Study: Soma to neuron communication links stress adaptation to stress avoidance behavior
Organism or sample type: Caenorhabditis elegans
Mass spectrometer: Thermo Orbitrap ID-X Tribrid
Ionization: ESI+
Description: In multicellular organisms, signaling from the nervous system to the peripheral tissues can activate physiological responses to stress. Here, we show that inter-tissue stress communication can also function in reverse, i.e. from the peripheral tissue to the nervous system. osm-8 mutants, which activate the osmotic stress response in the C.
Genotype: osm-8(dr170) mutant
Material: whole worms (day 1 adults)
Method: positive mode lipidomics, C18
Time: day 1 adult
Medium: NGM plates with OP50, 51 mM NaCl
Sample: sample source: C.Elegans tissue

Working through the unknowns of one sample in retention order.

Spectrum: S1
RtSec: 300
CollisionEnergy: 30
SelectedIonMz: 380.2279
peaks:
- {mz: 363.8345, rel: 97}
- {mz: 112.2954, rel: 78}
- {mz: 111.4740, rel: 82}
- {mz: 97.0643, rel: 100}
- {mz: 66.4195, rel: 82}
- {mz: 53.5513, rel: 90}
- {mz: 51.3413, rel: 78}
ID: Best ion formula, uncertain: C17H34NO8+. Another ion of the same compound would help confirm this. Much of the strong signal is not assigned to this ion.

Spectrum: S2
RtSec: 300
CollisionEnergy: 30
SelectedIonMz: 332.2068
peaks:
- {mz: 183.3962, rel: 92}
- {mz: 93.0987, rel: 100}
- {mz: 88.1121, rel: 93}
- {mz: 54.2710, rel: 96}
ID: Best ion formula, uncertain: C16H30NO6+. This scan alone may not settle the call. Much of the strong signal is not assigned to this ion.

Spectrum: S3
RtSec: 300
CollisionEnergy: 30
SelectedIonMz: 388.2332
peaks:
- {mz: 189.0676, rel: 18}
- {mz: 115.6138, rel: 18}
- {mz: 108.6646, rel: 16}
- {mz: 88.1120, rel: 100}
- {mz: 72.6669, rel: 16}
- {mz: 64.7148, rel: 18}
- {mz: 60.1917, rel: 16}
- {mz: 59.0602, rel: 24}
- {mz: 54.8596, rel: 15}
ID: Best ion formula, uncertain: C19H34NO7+. This scan alone may not settle the call. Much of the strong signal is not assigned to this ion. The spectrum may be mixed.

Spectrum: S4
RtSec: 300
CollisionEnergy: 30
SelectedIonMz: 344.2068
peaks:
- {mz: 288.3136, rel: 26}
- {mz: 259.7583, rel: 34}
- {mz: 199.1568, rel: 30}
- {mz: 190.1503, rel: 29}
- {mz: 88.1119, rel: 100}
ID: Best ion formula, uncertain: C17H30NO6+. Another ion of the same compound would help confirm this.
Fragment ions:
88.1119: C5H14N+

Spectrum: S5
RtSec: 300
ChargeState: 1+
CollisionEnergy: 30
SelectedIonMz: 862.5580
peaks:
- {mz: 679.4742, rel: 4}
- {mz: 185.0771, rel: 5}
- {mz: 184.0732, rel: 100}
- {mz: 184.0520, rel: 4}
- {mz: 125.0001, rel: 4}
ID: Best ion formula, uncertain: C48H81NO10P+. Class: Glycerophospholipids.
Chance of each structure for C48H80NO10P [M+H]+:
CCCCCC=CCC=CCC=CC=CC(=O)CCCC(=O)OC(COC(=O)CCCCCCCCc1oc(CCCCC)c(C)c1C)COP(=O)([O-])OCC[N+](C)(C)C (0.04)
CCCCCC=CCC=CCC=CC=CC(=O)CCCC(=O)OC(COC(=O)CCCCCCCCCCc1oc(CCC)c(C)c1C)COP(=O)([O-])OCC[N+](C)(C)C (0.04)
CCC=CC(O)CC=CC=CCC=CCC=CCCCC(=O)OC(COC(=O)CCCCCCCCc1oc(CCCCC)c(C)c1C)COP(=O)([O-])OCC[N+](C)(C)C (0.03)
CCCCCC=CCC=CCC=CC=CC(=O)CCCC(=O)OCC(COP(=O)([O-])OCC[N+](C)(C)C)OC(=O)CCCCCCCCc1oc(CCCCC)c(C)c1C (0.03)
something else (0.86)
Fragment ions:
184.0732: C5H15NO4P+

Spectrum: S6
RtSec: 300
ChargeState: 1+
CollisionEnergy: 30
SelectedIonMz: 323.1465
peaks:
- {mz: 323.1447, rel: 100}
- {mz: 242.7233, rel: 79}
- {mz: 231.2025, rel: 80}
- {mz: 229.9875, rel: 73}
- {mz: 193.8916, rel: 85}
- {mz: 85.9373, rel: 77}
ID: Best ion formula, uncertain: C15H24NaO6+. Another ion of the same compound would help confirm this. Much of the strong signal is not assigned to this ion. The spectrum may be mixed.

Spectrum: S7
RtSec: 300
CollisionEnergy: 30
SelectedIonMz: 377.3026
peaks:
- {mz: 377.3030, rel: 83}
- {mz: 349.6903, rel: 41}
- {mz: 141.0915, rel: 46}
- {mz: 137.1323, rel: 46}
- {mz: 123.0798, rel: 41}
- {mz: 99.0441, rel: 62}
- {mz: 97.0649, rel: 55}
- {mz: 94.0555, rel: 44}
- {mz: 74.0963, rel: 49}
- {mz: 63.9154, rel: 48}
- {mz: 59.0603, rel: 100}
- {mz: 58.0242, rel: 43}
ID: Ion formula C22H42NaO3+; adduct and structure open. Another ion of the same compound would help confirm this. The spectrum may be mixed.

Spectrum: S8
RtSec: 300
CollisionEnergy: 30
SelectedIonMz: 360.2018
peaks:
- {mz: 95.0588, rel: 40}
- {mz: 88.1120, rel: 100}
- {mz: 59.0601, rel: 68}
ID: Best ion formula, uncertain: C17H30NO7+. Another ion of the same compound would help confirm this. The spectrum may be mixed.

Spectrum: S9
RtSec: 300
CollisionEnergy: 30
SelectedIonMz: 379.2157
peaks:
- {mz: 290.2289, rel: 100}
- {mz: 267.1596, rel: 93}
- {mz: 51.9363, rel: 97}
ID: Ion formula C17H32NO8+; adduct and structure open. The selected precursor is its M+1 isotope peak. The spectrum may be mixed.

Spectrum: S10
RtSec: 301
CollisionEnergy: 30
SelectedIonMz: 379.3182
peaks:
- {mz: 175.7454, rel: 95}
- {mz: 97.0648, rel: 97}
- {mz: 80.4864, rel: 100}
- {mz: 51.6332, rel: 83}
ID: Ion formula C22H44NaO3+; adduct and structure open. Another ion of the same compound would help confirm this. Much of the strong signal is not assigned to this ion. The spectrum may be mixed.

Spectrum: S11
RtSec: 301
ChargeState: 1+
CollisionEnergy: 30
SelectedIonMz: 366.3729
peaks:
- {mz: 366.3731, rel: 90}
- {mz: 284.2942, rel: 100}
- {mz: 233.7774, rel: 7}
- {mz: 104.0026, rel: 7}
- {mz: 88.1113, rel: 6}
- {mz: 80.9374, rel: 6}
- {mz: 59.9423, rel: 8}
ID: Best ion formula, uncertain: C24H48NO+.
Fragment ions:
88.1113: C5H14N+
284.2942: C18H38NO+ (loss of C6H10)
366.3731: C24H48NO+ (precursor)

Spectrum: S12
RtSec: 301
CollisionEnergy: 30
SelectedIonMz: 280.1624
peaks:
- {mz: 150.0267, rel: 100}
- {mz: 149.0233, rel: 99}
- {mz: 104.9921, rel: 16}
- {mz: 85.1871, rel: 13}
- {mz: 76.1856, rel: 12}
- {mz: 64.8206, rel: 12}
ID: Ion formula C16H23O4+; adduct and structure open. The selected precursor is its M+1 isotope peak.

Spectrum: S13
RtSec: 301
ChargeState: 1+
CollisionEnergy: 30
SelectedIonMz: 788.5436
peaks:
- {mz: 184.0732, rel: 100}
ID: Probably PS 36:2, C42H78NO10P, as [M+H]+.
Fragment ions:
184.0732: C5H15NO4P+

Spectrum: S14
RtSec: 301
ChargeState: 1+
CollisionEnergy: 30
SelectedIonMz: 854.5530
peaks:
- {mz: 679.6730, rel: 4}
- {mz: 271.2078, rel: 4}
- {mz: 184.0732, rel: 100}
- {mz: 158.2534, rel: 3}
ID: Ion C46H81NO11P+, likely [M+H]+ of C46H80NO11P; structure open.
Fragment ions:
184.0732: C5H15NO4P+

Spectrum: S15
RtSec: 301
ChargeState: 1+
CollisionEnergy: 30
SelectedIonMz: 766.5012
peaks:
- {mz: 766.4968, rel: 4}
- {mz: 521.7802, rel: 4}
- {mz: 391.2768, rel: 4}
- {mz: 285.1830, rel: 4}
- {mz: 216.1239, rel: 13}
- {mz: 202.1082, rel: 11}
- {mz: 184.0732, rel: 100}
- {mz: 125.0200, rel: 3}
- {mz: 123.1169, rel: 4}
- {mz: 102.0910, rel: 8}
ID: Tentatively the lipid PC 34:6;O (C42H72NO9P, [M+H]+).
Fragment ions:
102.0910: C5H12NO+
184.0732: C5H15NO4P+
766.4968: C42H73NO9P+ (precursor)
